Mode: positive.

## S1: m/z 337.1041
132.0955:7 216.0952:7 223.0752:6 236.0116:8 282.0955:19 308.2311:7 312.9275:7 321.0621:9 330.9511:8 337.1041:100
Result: Ion formula probably C18H18NaO5+. Another ion of the same compound would help confirm this. Observed at 297 s.

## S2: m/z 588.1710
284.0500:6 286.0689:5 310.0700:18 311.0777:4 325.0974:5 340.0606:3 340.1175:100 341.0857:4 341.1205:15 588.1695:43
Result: Ion C28H30NO13+, likely [M+H]+ of C28H29NO13; structure open. Observed at 298 s.
Assigned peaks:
  588.1695: C28H30NO13+ (precursor)
  340.1175: C19H18NO5+
  310.0700: C17H12NO5+
  286.0689: C15H12NO5+

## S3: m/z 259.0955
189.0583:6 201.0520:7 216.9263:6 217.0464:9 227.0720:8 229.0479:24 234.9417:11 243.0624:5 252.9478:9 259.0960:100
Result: Ion C15H15O4+, likely [M+H]+ of C15H14O4; structure open. Observed at 298 s.

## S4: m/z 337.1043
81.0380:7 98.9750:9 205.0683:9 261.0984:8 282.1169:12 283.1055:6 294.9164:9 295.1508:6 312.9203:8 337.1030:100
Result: Ion formula probably C18H18NaO5+. Another ion of the same compound would help confirm this. Observed at 299 s.

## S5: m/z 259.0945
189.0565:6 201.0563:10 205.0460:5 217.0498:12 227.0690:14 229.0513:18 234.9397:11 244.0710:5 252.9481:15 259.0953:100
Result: Ion C15H15O4+, likely [M+H]+ of C15H14O4; structure open. Observed at 300 s.

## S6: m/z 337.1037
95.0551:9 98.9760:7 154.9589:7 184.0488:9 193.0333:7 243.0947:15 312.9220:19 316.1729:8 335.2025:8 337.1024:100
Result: Ion formula probably C18H18NaO5+. Another ion of the same compound would help confirm this. Observed at 300 s.

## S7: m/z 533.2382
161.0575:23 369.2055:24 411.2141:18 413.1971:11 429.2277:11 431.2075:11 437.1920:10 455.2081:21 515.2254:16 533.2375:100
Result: Ion formula C28H37O10+; adduct and structure open. This scan alone may not settle the call. Observed at 301 s.
Assigned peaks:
  533.2375: C28H37O10+ (precursor)
  515.2254: C28H35O9+
  437.1920: C26H29O6+
  429.2277: C25H33O6+
  411.2141: C25H31O5+
  369.2055: C23H29O4+
  161.0575: C10H9O2+

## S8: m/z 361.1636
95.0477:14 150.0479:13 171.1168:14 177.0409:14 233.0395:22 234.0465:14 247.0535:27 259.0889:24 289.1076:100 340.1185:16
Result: Ion formula probably C20H25O6+. Observed at 302 s.

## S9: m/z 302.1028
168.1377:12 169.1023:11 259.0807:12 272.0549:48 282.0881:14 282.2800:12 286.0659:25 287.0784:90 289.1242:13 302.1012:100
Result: Ion formula C16H16NO5+; adduct and structure open. This scan alone may not settle the call. Observed at 302 s.

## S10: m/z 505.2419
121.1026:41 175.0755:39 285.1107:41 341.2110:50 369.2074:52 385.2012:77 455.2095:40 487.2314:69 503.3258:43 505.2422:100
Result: Ion formula probably C27H37O9+. This scan alone may not settle the call. Observed at 304 s.

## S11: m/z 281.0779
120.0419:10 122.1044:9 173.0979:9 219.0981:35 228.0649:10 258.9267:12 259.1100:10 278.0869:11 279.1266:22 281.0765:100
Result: Ion formula probably C15H14NaO4+. Another ion of the same compound would help confirm this. Observed at 304 s.

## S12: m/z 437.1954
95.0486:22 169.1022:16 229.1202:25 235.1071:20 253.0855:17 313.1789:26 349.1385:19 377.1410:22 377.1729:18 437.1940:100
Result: Ion formula probably C26H29O6+. This scan alone may not settle the call. Observed at 307 s.
Assigned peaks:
  437.1940: C26H29O6+ (precursor)
  377.1729: C24H25O4+
  349.1385: C22H21O4+
  313.1789: C20H25O3+
  253.0855: C16H13O3+
  229.1202: C15H17O2+
  95.0486: C6H7O+

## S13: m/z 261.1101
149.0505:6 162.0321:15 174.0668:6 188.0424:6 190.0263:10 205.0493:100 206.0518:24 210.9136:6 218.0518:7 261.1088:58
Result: Ion C15H17O4+, likely [M+H]+ of C15H16O4; structure open. Observed at 308 s.
Assigned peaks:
  261.1088: C15H17O4+ (precursor)
  205.0493: C11H9O4+

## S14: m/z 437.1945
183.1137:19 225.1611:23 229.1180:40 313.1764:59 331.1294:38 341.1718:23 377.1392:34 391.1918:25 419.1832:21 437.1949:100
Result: Ion formula probably C26H29O6+. Observed at 309 s.
Assigned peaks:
  437.1949: C26H29O6+ (precursor)
  419.1832: C26H27O5+
  341.1718: C21H25O4+
  331.1294: C22H19O3+
  313.1764: C20H25O3+
  225.1611: C17H21+

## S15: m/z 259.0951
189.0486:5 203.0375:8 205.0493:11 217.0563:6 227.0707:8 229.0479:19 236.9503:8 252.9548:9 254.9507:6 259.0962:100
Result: Ion formula C15H15O4+; adduct and structure open. Observed at 313 s.

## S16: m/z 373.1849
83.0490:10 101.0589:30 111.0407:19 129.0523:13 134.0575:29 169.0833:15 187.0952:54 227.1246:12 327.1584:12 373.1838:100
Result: Ion formula C18H29O8+; adduct and structure open. This scan alone may not settle the call. Observed at 313 s.
Assigned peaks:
  373.1838: C18H29O8+ (precursor)
  227.1246: C12H19O4+
  187.0952: C9H15O4+
  101.0589: C5H9O2+
  83.0490: C5H7O+

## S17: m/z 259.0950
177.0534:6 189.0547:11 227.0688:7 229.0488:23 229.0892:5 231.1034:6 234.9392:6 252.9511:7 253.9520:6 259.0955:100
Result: Ion formula C15H15O4+; adduct and structure open. Observed at 314 s.

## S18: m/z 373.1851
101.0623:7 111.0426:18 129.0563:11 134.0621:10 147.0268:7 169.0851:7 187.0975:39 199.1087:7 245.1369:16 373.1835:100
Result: Ion formula C18H29O8+; adduct and structure open. This scan alone may not settle the call. Observed at 315 s.

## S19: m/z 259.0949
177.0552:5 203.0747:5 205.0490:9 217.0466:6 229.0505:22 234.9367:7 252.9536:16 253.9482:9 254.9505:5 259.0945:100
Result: Ion formula C15H15O4+; adduct and structure open. Observed at 315 s.

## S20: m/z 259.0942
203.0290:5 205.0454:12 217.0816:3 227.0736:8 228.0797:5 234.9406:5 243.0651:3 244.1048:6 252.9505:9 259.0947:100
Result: Ion formula C15H15O4+; adduct and structure open. This scan alone may not settle the call. Observed at 317 s.

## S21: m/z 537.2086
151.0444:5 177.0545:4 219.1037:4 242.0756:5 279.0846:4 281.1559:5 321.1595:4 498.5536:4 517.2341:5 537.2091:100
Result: Ion formula probably C30H33O9+. This scan alone may not settle the call. Observed at 319 s.

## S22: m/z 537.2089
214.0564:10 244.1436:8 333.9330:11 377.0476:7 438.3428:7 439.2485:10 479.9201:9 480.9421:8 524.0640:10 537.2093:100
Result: Ion formula C30H33O9+; adduct and structure open. This scan alone may not settle the call. Observed at 320 s.

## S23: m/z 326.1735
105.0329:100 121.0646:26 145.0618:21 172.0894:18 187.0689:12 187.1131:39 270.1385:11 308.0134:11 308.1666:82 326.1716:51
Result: Ion formula C20H24NO3+; adduct and structure open. Observed at 320 s.

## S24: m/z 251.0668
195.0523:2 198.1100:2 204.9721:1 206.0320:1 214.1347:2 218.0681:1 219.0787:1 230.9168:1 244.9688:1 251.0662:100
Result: Ion formula C14H12NaO3+; adduct and structure open. Another ion of the same compound would help confirm this. Observed at 321 s.

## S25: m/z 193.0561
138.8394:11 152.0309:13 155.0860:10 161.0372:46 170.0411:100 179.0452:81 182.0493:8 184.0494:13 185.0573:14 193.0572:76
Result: Reads as calcium adduct ion (CaC6H17O2S+). Observed at 321 s.

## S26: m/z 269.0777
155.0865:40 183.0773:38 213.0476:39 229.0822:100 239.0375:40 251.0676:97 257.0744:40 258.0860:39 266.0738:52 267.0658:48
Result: Ion formula probably C14H14NaO4+. This scan alone may not settle the call. Some main peaks are unassigned, so the spectrum may be mixed. Observed at 321 s.

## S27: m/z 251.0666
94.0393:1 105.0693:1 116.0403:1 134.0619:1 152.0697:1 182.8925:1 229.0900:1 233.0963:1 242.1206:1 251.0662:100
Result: Ion formula C14H12NaO3+; adduct and structure open. Another ion of the same compound would help confirm this. Observed at 322 s.

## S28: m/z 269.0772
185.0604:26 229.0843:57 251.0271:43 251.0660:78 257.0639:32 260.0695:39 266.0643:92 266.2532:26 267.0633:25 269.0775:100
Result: Ion formula probably C14H14NaO4+. This scan alone may not settle the call. Some main peaks are unassigned, so the spectrum may be mixed. Observed at 323 s.

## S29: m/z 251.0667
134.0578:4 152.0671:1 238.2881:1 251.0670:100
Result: Ion formula probably C14H12NaO3+. Another ion of the same compound would help confirm this. Observed at 324 s.

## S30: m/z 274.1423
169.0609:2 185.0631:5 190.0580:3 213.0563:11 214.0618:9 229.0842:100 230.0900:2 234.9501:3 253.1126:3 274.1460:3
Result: Ion formula C16H20NO3+; adduct and structure open. This scan alone may not settle the call. Observed at 324 s.
Assigned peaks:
  229.0842: C14H13O3+

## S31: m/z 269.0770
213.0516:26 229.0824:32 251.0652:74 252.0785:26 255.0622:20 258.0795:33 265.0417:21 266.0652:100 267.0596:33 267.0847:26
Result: Ion formula probably C14H14NaO4+. This scan alone may not settle the call. Some main peaks are unassigned, so the spectrum may be mixed. Observed at 324 s.

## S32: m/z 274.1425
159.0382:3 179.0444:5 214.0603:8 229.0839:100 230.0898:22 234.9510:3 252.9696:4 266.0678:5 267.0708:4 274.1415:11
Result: Ion formula C16H20NO3+; adduct and structure open. This scan alone may not settle the call. Observed at 325 s.
Assigned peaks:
  274.1415: C16H20NO3+ (precursor)
  229.0839: C14H13O3+

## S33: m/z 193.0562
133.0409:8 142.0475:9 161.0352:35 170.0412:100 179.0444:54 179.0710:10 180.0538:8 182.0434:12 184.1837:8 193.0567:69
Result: Reads as calcium adduct ion (CaC6H17O2S+). Observed at 325 s.

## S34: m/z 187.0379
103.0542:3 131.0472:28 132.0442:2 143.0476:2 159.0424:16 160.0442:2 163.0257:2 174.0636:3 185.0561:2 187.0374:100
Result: Ion C11H7O3+, likely [M+H]+ of C11H6O3; structure open. Class: Coumarins and derivatives. This scan alone may not settle the call. Observed at 328 s.
Assigned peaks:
  187.0374: C11H7O3+ (precursor)
  159.0424: C10H7O2+
  143.0476: C10H7O+
  131.0472: C9H7O+
  103.0542: C8H7+
Possible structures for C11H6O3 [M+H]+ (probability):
  18% angelicin, O=c1ccc2ccc3occc3c2o1
  9% Pseudoisopsoralen, O=c1ccc2ccc3ccoc3c2o1
  7% Psoralen, O=c1ccc2cc3ccoc3cc2o1
  7% pyrano[3,2-b][1]benzofuran-2-one, O=c1ccc2oc3ccccc3c2o1
  6% furo[2,3-f]chromen-9-one, O=c1ccoc2ccc3ccoc3c12
  53% none of these

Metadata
Organism or sample type: Citrus sinensis
Mass spectrometer: maXis 4G
Preparation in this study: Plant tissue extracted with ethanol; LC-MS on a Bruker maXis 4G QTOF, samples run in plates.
Strain: Parson Brown
Hlb disease rating: 3
Material: Roots
Health: Sick
Genotype: rootstock: Sour Orange
Study: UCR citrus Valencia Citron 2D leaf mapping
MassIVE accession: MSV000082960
